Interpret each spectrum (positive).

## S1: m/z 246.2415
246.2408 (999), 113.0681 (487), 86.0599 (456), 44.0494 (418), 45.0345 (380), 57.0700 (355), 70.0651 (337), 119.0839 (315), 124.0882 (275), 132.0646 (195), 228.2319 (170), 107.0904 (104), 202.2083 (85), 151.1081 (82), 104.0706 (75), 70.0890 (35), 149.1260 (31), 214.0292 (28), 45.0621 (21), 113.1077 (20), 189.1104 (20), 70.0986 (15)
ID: Precursor loses H2O to 228.2319. Low-mass fragments fit 104.0706 C4H10NO2+, 57.0700 C4H9+, 45.0345 C2H5O+, 44.0494 C2H6N+.

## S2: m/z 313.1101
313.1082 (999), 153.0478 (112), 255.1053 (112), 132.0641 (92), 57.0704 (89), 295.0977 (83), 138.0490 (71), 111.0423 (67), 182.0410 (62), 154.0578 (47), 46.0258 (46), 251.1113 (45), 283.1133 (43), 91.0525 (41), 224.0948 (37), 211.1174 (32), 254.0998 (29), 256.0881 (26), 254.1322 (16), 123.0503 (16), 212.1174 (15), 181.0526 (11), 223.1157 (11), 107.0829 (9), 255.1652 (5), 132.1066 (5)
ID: Low-mass fragments fit 132.0641 C5H10NO3+, 57.0704 C4H9+.

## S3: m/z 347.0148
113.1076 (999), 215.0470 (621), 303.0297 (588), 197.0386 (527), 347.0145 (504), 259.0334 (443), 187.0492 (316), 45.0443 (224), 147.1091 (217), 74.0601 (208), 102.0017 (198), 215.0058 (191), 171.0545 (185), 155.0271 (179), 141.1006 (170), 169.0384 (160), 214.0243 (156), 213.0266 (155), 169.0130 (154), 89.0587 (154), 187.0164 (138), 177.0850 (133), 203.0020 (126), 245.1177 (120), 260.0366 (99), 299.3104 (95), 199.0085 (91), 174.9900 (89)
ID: Low-mass fragments fit 113.1076 C6H13N2+, 89.0587 C4H9O2+, 74.0601 C3H8NO+. Possible markers: 89.0587 (polyethylene glycol unit).

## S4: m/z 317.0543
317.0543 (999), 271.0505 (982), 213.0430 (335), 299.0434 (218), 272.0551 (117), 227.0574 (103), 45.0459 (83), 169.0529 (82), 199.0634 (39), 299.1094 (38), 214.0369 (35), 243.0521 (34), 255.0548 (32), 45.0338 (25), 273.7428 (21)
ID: Precursor loses H2O to 299.0434, CH2O2 to 271.0505. Candidate ion formulas, none certain: C10H13N4O6S+, score 0.51; C12H14ClN2O6+, score 0.08. If right, neutral C10H12N4O6S, [M+H]+. Under C10H13N4O6S+: fragment formulas: 299.0434 C10H11N4O5S+, 271.0505 C9H11N4O4S+.

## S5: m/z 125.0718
84.0437 (999, C4H6NO+ (C2H3N lost)), 42.0345 (597, C2H4N+ (C4H5NO lost)), 58.0661 (392, C3H8N+ (C3HNO lost)), 43.0167 (251, C2H3O+ (C4H6N2 lost)), 125.0691 (250), 97.0998 (250), 41.0382 (72, C3H5+ (C3H4N2O lost)), 110.1126 (46)
ID: Ion formula probably C6H9N2O+. This scan alone may not settle the call.

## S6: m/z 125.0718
42.0347 (999, C2H4N+ (C4H5NO lost)), 84.0429 (989, C4H6NO+ (C2H3N lost)), 125.0700 (761, precursor), 43.0187 (322, C2H3O+ (C4H6N2 lost)), 107.0607 (237, C6H7N2+ (H2O lost)), 109.0724 (131), 55.0537 (128, C4H7+ (C2H2N2O lost)), 53.0376 (86, C4H5+ (C2H4N2O lost)), 42.0580 (28)
ID: Ion formula probably C6H9N2O+. This scan alone may not settle the call.

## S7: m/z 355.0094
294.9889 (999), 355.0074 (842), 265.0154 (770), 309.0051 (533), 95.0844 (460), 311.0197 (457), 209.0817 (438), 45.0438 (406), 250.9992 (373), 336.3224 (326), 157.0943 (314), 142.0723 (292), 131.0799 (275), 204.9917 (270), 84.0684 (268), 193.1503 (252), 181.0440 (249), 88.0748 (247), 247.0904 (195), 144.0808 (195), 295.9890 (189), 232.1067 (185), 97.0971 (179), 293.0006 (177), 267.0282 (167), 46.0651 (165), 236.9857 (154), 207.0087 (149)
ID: Precursor loses CO2 to 311.0197, CH2O2 to 309.0051, C2H4O2 to 294.9889. Low-mass fragments fit 144.0808 C10H10N+, 131.0799 C5H11N2O2+, 88.0748 C4H10NO+, 46.0651 C2H8N+. Candidate ion formulas, none certain: C14H16BrN2O2S+, score 0.40.

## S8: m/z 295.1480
116.0702 (999, C5H10NO2+), 70.0650 (970, C4H8N+), 115.0856 (228, C5H11N2O+), 143.0796 (221), 259.1294 (218, C11H19N2O5+ (2 H2O lost)), 144.0642 (189, C6H10NO3+), 114.0535 (169, C5H8NO2+), 91.0381 (153, C3H7O3+), 211.1040 (150), 165.1013 (129, C9H13N2O+), 149.0215 (114, C8H5O3+), 121.0502 (107, C4H9O4+), 214.1041 (103), 260.1134 (93, C11H18NO6+ (H2O + NH3 lost)), 213.1175 (89), 212.1082 (79), 162.0717 (69), 133.0946 (67), 89.0570 (65), 249.9842 (54), 180.1018 (44, C10H14NO2+), 150.0912 (42, C9H12NO+), 241.1206 (28), 70.1015 (26), 195.1062 (23)
ID: Ion C11H23N2O7+, likely [M+H]+ of C11H22N2O7; structure open. This scan alone may not settle the call.

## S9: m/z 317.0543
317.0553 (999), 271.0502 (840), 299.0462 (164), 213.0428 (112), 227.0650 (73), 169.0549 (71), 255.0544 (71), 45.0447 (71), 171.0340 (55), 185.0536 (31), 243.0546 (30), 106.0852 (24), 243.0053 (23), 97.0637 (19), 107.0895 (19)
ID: Precursor loses H2O to 299.0462, CH2O2 to 271.0502. Candidate ion formulas, none certain: C10H13N4O6S+, score 0.61. If right, neutral C10H12N4O6S, [M+H]+. Under C10H13N4O6S+: assigned ions: 299.0462 C10H11N4O5S+, 271.0502 C9H11N4O4S+, 255.0544 C9H11N4O3S+, 227.0650 C9H11N2O5+, 171.0340 C5H7N4OS+.

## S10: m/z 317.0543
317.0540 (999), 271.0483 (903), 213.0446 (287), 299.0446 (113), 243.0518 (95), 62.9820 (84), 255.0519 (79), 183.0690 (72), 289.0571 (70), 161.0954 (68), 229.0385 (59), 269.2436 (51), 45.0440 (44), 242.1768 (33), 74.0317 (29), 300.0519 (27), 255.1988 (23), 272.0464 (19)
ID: Precursor loses H2O to 299.0446, CH2O2 to 271.0483. Candidate ion formulas, none certain: C10H13N4O6S+, score 0.51; C12H15Cl2N4O2+, score 0.13. If right, neutral C10H12N4O6S, [M+H]+. Under C10H13N4O6S+: fragments: 299.0446 C10H11N4O5S+, 289.0571 C9H13N4O5S+, 271.0483 C9H11N4O4S+, 229.0385 C7H9N4O3S+, 183.0690 C7H11N4S+.

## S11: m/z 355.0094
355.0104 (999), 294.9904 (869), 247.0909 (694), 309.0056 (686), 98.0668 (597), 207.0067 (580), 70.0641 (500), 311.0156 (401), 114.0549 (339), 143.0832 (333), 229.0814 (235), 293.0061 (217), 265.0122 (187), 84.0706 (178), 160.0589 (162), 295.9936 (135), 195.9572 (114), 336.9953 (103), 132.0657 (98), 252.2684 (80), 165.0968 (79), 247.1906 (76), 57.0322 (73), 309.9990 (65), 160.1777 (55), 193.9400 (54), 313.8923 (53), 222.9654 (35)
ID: Precursor loses CH2O2 to 309.0056, C2H4O2 to 294.9904. Low-mass fragments fit 70.0641 C4H8N+, 57.0322 C3H5O+. Possible markers: 70.0641 (proline immonium).

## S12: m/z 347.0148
303.0276 (999, C11H7ClF3N4O+ (CO2 lost)), 285.0147 (482, C11H5ClF3N4+ (CH2O3 lost)), 113.0992 (415), 187.0509 (308, C10H7N2O2+), 347.0155 (307, precursor), 169.0416 (290), 214.0621 (244), 58.0662 (242), 139.9993 (225, C5H3ClN3+), 259.0319 (219, C10H6F3N2O3+ (C2HClN2 lost)), 197.0370 (204, C8H6FN2O3+), 199.0127 (193), 45.0444 (188), 158.0064 (181, C3H3F3NO3+), 258.0296 (179), 155.0220 (150), 223.0023 (140), 182.0018 (139), 195.0200 (120), 219.1135 (112), 143.0243 (110), 283.2339 (109), 298.3065 (109), 173.0363 (95, C6H6FN2O3+), 171.0562 (94, C10H7N2O+), 215.0452 (87, C11H7N2O3+), 186.0483 (87), 185.0340 (72)
ID: [M+H]+ of C12H6ClF3N4O3; a weak lead is O=C(O)c1cnn(-c2nc3cc(OC(F)(F)F)c(Cl)cc3[nH]2)c1 or something close to it.
Candidates for C12H6ClF3N4O3 [M+H]+, with the chance of each: 0.43 O=C(O)c1cnn(-c2nc3cc(OC(F)(F)F)c(Cl)cc3[nH]2)c1; 0.57 something else

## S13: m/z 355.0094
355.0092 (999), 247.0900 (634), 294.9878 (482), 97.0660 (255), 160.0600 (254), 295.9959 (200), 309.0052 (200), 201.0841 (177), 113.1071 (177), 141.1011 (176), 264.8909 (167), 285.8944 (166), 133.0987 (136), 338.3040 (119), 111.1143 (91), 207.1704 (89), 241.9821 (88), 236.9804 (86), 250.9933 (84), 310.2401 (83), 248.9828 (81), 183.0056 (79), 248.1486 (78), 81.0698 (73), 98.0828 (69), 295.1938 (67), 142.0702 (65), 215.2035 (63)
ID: Precursor loses CH2O2 to 309.0052, C2H4O2 to 294.9878. Low-mass fragments fit 113.1071 C6H13N2+, 97.0660 C6H9O+. Candidate ion formulas, none certain: C14H13BrFN2O3+, score 0.32.

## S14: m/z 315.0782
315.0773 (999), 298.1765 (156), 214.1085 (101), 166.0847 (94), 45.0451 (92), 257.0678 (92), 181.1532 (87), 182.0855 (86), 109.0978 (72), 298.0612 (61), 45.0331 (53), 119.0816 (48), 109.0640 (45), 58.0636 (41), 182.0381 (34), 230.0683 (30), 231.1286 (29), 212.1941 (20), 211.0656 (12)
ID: Ion formula probably C10H16N2NaO8+.

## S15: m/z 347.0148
303.0257 (999, C11H7ClF3N4O+ (CO2 lost)), 187.0526 (430), 113.1056 (336), 243.0057 (284), 72.0823 (277), 215.0456 (233, C11H7N2O3+), 347.0169 (220, precursor), 181.0066 (218), 197.0339 (212), 214.0350 (203), 160.0004 (201), 45.0448 (191), 285.0194 (186, C10H7ClFN4O3+ (C2F2 lost)), 114.0548 (180), 43.0187 (149, C2H3O+), 188.0516 (124, C11H7FNO+), 112.0965 (122), 185.0375 (122), 257.0144 (112), 199.0176 (105), 153.0031 (96), 143.0299 (95), 195.0190 (94), 301.0071 (92, C11H5ClF3N4O+ (CH2O2 lost)), 258.0238 (90, C10H7ClF2N3O+ (C2FNO2 lost)), 155.0215 (85, C4H3N4O3+), 241.0222 (81, C10H4F3N2O2+), 123.0775 (81)
ID: [M+H]+ of C12H6ClF3N4O3; a weak lead is O=C(O)c1cnn(-c2nc3cc(OC(F)(F)F)c(Cl)cc3[nH]2)c1 or something close to it.
Candidates for C12H6ClF3N4O3 [M+H]+, with the chance of each: 0.43 O=C(O)c1cnn(-c2nc3cc(OC(F)(F)F)c(Cl)cc3[nH]2)c1; 0.57 something else

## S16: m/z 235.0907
56.0493 (999, C3H6N+), 132.0663 (795, C5H10NO3+), 102.0544 (751, C4H8NO2+), 107.0610 (346, C6H7N2+), 235.0905 (199, precursor), 59.0498 (190, C3H7O+), 86.0575 (158), 165.0882 (120, C5H13N2O4+ (C3H2O2 lost)), 160.0598 (111, C6H10NO4+ (C2H5NO2 lost)), 105.0701 (90), 43.0179 (78, C2H3O+), 134.0418 (70), 189.0816 (61), 114.0555 (58, C5H8NO2+), 56.0774 (46)
ID: Tentatively Ethylenediaminetriacetic acid, O=C(O)CNCCN(CC(=O)O)CC(=O)O (C8H14N2O6, [M+H]+).
Candidates for C8H14N2O6 [M+H]+, with the chance of each: 0.66 Ethylenediaminetriacetic acid, O=C(O)CNCCN(CC(=O)O)CC(=O)O; 0.34 something else

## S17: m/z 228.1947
67.0544 (999, C5H7+), 174.0878 (865), 55.0544 (716, C4H7+), 109.0997 (663, C8H13+), 95.0854 (516, C7H11+), 175.1433 (489), 81.0669 (483), 43.0182 (426, C2H3O+), 97.0656 (283, C6H9O+), 211.1880 (239), 214.1175 (148), 41.0381 (136, C3H5+), 67.0776 (29), 71.0860 (22)
ID: Ion formula probably C13H26NO2+.

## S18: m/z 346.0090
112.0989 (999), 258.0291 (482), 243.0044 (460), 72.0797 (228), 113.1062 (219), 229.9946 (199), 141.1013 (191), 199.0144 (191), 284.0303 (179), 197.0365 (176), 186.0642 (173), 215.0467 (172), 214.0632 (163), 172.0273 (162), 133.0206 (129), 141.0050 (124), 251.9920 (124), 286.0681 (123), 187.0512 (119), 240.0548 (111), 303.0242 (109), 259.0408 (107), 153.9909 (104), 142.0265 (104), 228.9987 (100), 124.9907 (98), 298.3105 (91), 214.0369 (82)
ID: Low-mass fragments fit 113.1062 C6H13N2+, 72.0797 C4H10N+.

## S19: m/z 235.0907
56.0497 (999, C3H6N+), 160.0591 (579, C6H10NO4+ (C2H5NO2 lost)), 102.0544 (455, C4H8NO2+), 193.1255 (354), 119.0855 (324), 151.1035 (290), 161.0616 (267), 189.0841 (96), 60.0437 (66, C2H6NO+)
ID: Tentatively Ethylenediaminetriacetic acid, O=C(O)CNCCN(CC(=O)O)CC(=O)O (C8H14N2O6, [M+H]+). Class: Carboxylic acids and derivatives.
Candidates for C8H14N2O6 [M+H]+, with the chance of each: 0.65 Ethylenediaminetriacetic acid, O=C(O)CNCCN(CC(=O)O)CC(=O)O; 0.35 something else

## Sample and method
Organism: Homo sapiens
MS platform: 6545 Q-TOF LC/MS
Project: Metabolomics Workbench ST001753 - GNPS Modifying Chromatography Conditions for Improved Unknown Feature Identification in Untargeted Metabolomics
